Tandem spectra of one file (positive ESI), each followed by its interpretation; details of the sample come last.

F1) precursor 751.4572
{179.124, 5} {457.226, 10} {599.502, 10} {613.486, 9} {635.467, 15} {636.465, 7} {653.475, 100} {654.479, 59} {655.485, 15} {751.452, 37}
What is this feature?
Ion formula probably C39H69NaO10P+. Another ion of the same compound would help confirm this. Estimated probability 0.57. RT = 389 s.
Peaks: m/z 599.502 C37H68NaO4+; m/z 653.475 C39H66NaO6+ loss of H3PO4; m/z 751.452 precursor

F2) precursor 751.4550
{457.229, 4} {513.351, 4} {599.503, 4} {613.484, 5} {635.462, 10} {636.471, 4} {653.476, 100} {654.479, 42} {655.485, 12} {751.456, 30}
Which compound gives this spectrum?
Ion formula probably C39H69NaO10P+. Another ion of the same compound would help confirm this. Estimated probability 0.65. RT = 390 s.
Peaks: m/z 599.503 C37H68NaO4+; m/z 653.476 C39H66NaO6+ loss of H3PO4; m/z 751.456 precursor

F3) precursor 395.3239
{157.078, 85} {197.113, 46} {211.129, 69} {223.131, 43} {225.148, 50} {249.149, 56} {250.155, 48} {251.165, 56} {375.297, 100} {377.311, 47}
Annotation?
Mass differences fit H2O to 377.311. RT = 392 s

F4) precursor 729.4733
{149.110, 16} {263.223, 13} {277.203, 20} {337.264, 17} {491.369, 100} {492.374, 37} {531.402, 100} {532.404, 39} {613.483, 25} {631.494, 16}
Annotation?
Mass differences fit H3PO4 to 631.494. RT = 392 s

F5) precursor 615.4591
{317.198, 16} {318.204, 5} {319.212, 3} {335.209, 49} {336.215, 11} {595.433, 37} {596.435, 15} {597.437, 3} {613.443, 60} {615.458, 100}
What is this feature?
Formula candidates: C33H63N2O8+ 0.28. RT = 393 s

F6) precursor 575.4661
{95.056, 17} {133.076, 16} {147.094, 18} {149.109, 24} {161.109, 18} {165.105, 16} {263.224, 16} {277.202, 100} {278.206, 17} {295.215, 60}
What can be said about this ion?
Low-mass fragments fit 133.076 C8H9N2+. RT = 394 s

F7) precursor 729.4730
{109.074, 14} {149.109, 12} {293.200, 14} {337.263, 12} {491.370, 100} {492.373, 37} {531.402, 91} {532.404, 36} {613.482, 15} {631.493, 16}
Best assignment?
Ion formula probably C39H70O10P+. Another ion of the same compound would help confirm this. Estimated probability 0.76. RT = 395 s.
Peaks: m/z 531.402 C33H55O5+; m/z 631.493 C39H67O6+ loss of H3PO4

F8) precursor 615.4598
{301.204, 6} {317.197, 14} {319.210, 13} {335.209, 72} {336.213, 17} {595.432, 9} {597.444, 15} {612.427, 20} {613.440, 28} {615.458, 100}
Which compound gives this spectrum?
Formula candidates: C33H63N2O8+ 0.24. RT = 396 s

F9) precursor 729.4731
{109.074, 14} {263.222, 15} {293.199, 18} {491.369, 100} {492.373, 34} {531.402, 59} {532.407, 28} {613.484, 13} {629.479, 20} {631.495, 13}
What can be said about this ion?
Ion formula probably C39H70O10P+. Another ion of the same compound would help confirm this. Estimated probability 0.71. RT = 397 s.
Peaks: m/z 263.222 C14H31O4+; m/z 531.402 C33H55O5+; m/z 629.479 C39H65O6+ loss of H5O4P; m/z 631.495 C39H67O6+ loss of H3PO4

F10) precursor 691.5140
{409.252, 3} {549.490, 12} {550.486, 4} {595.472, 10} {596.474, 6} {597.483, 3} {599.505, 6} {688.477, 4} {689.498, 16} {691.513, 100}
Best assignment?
Ion formula probably C39H72NaO8+. This spectrum alone may not be enough to confirm it. RT = 397 s

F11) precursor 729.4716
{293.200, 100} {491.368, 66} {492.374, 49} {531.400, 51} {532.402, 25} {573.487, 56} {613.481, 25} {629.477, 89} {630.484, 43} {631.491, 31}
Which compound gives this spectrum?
Mass differences fit H3PO4 to 631.491. RT = 399 s

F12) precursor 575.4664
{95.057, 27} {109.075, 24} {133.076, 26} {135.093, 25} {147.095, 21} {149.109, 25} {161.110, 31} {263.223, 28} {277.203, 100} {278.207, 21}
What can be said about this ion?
Low-mass fragments fit 133.076 C8H9N2+. RT = 400 s

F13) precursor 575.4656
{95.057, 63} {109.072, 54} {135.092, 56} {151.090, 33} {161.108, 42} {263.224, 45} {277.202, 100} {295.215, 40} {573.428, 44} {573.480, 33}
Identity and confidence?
Low-mass fragments fit 135.092 C8H11N2+. RT = 404 s

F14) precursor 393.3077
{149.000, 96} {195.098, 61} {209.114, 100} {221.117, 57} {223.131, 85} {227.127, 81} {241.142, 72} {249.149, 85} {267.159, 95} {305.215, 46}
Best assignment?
No confident match or formula. RT = 406 s

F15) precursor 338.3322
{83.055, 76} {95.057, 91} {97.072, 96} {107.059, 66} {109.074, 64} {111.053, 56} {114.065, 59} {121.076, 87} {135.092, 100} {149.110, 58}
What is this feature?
Low-mass fragments fit 135.092 C8H11N2+, 121.076 C7H9N2+. RT = 410 s

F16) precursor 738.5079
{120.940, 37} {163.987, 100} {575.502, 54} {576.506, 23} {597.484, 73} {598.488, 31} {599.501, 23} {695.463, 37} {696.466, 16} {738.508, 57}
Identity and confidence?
Probably PE 34:2, C39H74NO8P, as [M+Na]+. Another ion of the same compound would help confirm this. Estimated probability 0.72. RT = 410 s.
Peaks: m/z 597.484 C37H66NaO4+; m/z 599.501 C37H68NaO4+; m/z 695.463 C37H69NaO8P+ loss of C2H5N

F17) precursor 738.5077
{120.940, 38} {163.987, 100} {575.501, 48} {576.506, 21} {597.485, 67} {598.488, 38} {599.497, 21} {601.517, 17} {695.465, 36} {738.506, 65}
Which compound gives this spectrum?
Probably PE 34:2, C39H74NO8P, as [M+Na]+. Another ion of the same compound would help confirm this. Estimated probability 0.71. RT = 412 s.
Peaks: m/z 597.485 C37H66NaO4+; m/z 601.517 C37H70NaO4+; m/z 695.465 C37H69NaO8P+ loss of C2H5N; m/z 738.506 precursor

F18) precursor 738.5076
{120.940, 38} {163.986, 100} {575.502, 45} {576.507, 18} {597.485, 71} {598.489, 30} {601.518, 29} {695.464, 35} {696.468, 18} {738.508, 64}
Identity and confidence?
Probably PE 34:2, C39H74NO8P, as [M+Na]+. Another ion of the same compound would help confirm this. Estimated probability 0.72. RT = 413 s.
Peaks: m/z 597.485 C37H66NaO4+; m/z 601.518 C37H70NaO4+; m/z 695.464 C37H69NaO8P+ loss of C2H5N; m/z 738.508 precursor

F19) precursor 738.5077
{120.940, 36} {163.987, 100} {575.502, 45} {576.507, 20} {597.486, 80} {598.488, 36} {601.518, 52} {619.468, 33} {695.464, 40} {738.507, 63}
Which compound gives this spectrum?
Probably PE 34:2, C39H74NO8P, as [M+Na]+. Another ion of the same compound would help confirm this. Estimated probability 0.72. RT = 415 s.
Peaks: m/z 601.518 C37H70NaO4+; m/z 695.464 C37H69NaO8P+ loss of C2H5N; m/z 738.507 precursor

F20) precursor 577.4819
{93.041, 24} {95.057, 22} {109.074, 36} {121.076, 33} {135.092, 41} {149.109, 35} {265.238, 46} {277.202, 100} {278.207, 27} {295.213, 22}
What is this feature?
Low-mass fragments fit 121.076 C7H9N2+. RT = 416 s

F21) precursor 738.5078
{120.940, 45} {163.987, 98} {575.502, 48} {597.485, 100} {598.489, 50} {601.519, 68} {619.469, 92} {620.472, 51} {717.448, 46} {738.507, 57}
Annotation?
Ion formula probably C41H73NO8P+. This scan alone may not settle the call. Estimated probability 0.75. RT = 417 s.
Peaks: m/z 575.502 C37H67O4+; m/z 601.519 C39H69O4+; m/z 619.469 C34H68O7P+; m/z 738.507 precursor

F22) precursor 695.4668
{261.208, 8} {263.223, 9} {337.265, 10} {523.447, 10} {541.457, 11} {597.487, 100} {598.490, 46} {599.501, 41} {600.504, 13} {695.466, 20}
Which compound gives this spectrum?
Ion formula probably C39H68O8P+. Estimated probability 0.60. RT = 417 s.
Peaks: m/z 263.223 C14H31O4+; m/z 597.487 C39H65O4+ loss of H3PO4; m/z 599.501 C39H67O4+ loss of HO4P; m/z 695.466 precursor

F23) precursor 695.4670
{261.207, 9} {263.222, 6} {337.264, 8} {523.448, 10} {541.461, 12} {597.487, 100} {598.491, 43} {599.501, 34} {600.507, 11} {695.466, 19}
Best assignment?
Ion formula probably C39H68O8P+. Estimated probability 0.60. RT = 418 s.
Peaks: m/z 261.207 C14H29O4+; m/z 263.222 C14H31O4+; m/z 541.461 C36H61O3+; m/z 597.487 C39H65O4+ loss of H3PO4; m/z 599.501 C39H67O4+ loss of HO4P; m/z 695.466 precursor

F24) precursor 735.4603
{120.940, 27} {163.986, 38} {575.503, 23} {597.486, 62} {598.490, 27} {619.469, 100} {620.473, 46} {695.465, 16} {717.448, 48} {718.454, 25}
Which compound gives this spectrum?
Ion formula probably C39H69NaO9P+. This scan alone may not settle the call. Estimated probability 0.69. RT = 418 s.
Peaks: m/z 597.486 C37H66NaO4+; m/z 717.448 C39H67NaO8P+ loss of H2O; m/z 718.454 C39H68NaO8P+•

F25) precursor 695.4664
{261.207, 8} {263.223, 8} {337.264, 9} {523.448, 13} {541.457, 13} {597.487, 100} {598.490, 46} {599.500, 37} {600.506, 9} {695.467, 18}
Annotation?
Ion formula probably C39H68O8P+. RT = 419 s

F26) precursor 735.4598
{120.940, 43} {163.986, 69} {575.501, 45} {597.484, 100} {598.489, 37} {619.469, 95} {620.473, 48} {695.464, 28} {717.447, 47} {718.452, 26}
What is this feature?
Ion formula probably C39H69NaO9P+. This scan alone may not settle the call. Estimated probability 0.70. RT = 422 s.
Peaks: m/z 597.484 C37H66NaO4+; m/z 717.447 C39H67NaO8P+ loss of H2O; m/z 718.452 C39H68NaO8P+•

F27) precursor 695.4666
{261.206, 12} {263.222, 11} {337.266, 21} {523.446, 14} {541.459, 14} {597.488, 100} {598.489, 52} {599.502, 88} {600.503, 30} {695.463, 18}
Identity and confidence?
Ion formula probably C39H68O8P+. Estimated probability 0.60. RT = 423 s.
Peaks: m/z 261.206 C14H29O4+; m/z 263.222 C14H31O4+; m/z 541.459 C36H61O3+; m/z 597.488 C39H65O4+ loss of H3PO4; m/z 599.502 C39H67O4+ loss of HO4P; m/z 695.463 precursor

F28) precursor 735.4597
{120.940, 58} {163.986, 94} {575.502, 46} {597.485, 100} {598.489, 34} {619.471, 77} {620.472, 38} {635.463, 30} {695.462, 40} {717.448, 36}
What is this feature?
Ion formula probably C39H69NaO9P+. This scan alone may not settle the call. Estimated probability 0.65. RT = 423 s.
Peaks: m/z 597.485 C37H66NaO4+; m/z 717.448 C39H67NaO8P+ loss of H2O

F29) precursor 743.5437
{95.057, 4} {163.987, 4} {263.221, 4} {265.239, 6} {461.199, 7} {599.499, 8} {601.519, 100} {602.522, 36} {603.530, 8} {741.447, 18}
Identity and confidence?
Composition C41H77NO8P+; not identified further. Class: Glycerophospholipids. What was isolated is the M+1 isotope of that ion. Estimated probability 0.96. RT = 424 s

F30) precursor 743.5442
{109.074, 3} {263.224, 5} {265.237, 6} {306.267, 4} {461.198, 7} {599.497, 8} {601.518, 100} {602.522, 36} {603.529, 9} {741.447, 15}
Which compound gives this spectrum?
Composition C41H77NO8P+; not identified further. Class: Glycerophospholipids. What was isolated is the M+1 isotope of that ion. Estimated probability 0.95. RT = 425 s

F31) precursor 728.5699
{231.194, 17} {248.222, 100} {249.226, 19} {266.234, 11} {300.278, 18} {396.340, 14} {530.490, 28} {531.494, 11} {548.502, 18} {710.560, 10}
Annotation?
Probably HexCer 35:2;O3, C41H77NO9, as [M+H]+. Estimated probability 0.76. RT = 426 s.
Peaks: m/z 231.194 C13H27O3+; m/z 248.222 C13H30NO3+; m/z 396.340 C28H44O+•; m/z 548.502 C35H66NO3+; m/z 710.560 C41H76NO8+ loss of H2O

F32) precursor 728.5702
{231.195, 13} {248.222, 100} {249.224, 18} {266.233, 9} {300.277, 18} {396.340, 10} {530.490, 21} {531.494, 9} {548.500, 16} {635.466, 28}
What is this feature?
Probably HexCer 35:2;O3, C41H77NO9, as [M+H]+. Estimated probability 0.76. RT = 429 s.
Peaks: m/z 231.195 C13H27O3+; m/z 248.222 C13H30NO3+; m/z 396.340 C28H44O+•

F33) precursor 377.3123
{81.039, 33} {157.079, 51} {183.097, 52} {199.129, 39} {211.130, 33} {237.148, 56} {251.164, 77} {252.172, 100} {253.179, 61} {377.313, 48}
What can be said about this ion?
Unassigned. RT = 436 s

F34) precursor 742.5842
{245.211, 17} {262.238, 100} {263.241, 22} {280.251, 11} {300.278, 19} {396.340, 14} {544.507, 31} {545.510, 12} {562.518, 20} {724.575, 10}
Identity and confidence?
A weak lead: HexCer 36:2;O3, C42H79NO9, [M+H]+. Estimated probability 0.51. RT = 438 s.
Peaks: m/z 245.211 C14H29O3+; m/z 262.238 C14H32NO3+; m/z 396.340 C28H44O+•; m/z 562.518 C36H68NO3+; m/z 724.575 C42H78NO8+ loss of H2O

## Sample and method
Organism: Ramaria stricta
Acquired on: impact HD
Extract: methanol
Setting: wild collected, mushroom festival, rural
Material: mushroom fruiting body tissue
Study: Mount Pisgah Mushrooms 2019 Samples
